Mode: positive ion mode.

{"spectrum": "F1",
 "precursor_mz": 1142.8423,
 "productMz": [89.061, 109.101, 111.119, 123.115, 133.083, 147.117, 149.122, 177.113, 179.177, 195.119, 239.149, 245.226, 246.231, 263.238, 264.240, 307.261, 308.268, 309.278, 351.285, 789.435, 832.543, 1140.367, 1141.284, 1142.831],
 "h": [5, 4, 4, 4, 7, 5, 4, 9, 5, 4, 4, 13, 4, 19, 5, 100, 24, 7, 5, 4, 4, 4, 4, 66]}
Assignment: Small ions: 147.117 C11H15+, 89.061 C4H9O2+. tR 12.4 min.

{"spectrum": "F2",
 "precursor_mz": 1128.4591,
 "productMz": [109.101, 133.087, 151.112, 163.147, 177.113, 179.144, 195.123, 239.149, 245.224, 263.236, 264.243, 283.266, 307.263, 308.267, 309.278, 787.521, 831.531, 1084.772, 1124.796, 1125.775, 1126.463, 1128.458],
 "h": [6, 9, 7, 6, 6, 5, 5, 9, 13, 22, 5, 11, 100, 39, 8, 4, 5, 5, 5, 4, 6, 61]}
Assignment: Small ions: 151.112 C10H15O+, 109.101 C8H13+. tR 12.9 min.

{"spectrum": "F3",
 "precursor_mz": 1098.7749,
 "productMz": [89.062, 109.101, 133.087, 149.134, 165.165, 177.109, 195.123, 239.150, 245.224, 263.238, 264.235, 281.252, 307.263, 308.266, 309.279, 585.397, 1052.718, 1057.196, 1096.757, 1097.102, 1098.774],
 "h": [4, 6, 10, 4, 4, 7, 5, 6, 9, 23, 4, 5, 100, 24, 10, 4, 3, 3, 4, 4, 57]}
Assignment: Small ions: 133.087 C6H13O3+, 109.101 C8H13+. tR 13.0 min.

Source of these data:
Instrument: maXis
Run type: blank
Method: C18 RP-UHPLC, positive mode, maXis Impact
Dataset: GFOP - Food - Plate15 grain
